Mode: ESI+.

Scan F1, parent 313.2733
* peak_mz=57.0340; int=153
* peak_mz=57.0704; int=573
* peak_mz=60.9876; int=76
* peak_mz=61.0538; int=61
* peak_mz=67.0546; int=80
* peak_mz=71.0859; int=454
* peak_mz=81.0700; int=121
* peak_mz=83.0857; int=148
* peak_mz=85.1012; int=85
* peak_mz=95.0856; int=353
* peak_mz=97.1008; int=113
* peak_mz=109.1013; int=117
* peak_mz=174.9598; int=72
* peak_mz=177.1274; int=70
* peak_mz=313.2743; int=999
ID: Likely the lipid MG 16:0 (C19H38O4, [M+H-H2O]+). Retention time: 465 s.
Peak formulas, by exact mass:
57.0340: C3H5O+
57.0704: C4H9+
67.0546: C5H7+
71.0859: C5H11+
81.0700: C6H9+
83.0857: C6H11+
85.1012: C6H13+
95.0856: C7H11+
97.1008: C7H13+
109.1013: C8H13+
313.2743: precursor

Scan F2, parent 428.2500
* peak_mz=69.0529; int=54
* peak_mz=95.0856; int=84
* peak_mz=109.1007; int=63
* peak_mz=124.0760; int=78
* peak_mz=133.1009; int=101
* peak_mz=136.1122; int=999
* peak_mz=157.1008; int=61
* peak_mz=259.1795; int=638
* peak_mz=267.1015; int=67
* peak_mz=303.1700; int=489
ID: Low-mass fragments fit 157.1008 C12H13+, 136.1122 C9H14N+, 133.1009 C10H13+, 124.0760 C7H10NO+, 109.1007 C8H13+, 95.0856 C7H11+. No confident formula. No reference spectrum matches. Retention time: 275 s.

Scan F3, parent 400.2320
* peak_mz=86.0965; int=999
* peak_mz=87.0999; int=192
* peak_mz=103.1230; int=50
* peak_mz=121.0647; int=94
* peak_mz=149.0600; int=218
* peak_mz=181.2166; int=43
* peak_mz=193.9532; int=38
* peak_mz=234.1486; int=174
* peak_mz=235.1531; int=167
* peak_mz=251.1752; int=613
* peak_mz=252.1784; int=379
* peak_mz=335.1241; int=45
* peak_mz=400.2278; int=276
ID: Ion formula probably C23H31N2O4+. The selected precursor is its M+1 isotope peak. Retention time: 223 s.

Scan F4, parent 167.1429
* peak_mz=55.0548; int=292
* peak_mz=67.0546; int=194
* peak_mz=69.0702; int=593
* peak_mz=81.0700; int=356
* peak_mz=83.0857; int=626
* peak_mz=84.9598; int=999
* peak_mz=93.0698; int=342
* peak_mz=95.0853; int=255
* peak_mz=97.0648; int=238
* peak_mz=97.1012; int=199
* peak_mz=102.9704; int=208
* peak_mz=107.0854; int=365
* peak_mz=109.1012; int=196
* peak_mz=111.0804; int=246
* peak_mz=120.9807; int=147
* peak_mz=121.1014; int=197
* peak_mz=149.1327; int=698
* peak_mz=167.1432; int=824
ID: Ion formula C11H19O+; adduct and structure open. Retention time: 386 s.
Peak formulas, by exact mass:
55.0548: C4H7+
67.0546: C5H7+
69.0702: C5H9+ (C6H10O lost)
81.0700: C6H9+ (C5H10O lost)
83.0857: C6H11+ (C5H8O lost)
93.0698: C7H9+ (C4H10O lost)
95.0853: C7H11+ (C4H8O lost)
97.0648: C6H9O+ (C5H10 lost)
97.1012: C7H13+ (C4H6O lost)
107.0854: C8H11+ (C3H8O lost)
109.1012: C8H13+ (C3H6O lost)
111.0804: C7H11O+ (C4H8 lost)
121.1014: C9H13+ (C2H6O lost)
149.1327: C11H17+ (H2O lost)
167.1432: precursor

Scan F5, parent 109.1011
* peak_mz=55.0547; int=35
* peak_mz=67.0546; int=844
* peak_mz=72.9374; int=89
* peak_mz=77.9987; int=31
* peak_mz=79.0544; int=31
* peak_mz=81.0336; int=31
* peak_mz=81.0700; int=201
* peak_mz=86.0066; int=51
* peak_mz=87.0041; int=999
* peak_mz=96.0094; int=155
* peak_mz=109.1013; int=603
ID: Ion formula C8H13+; adduct and structure open. Retention time: 388 s.

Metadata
Organism: Mus musculus
Instrument: Q Exactive
Setting: normal light:dark cycle
Latitude and longitude as deposited: 40.10 N, 107.25 W
Social defeat: SD
Material: feces
Method: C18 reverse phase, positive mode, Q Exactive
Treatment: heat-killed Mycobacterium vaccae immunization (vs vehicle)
Strain: C57BL/6N
Time: day 48
Project: ONR Primary - Stool
Tags: GNPS, stool, sleep, metabolomics
MassIVE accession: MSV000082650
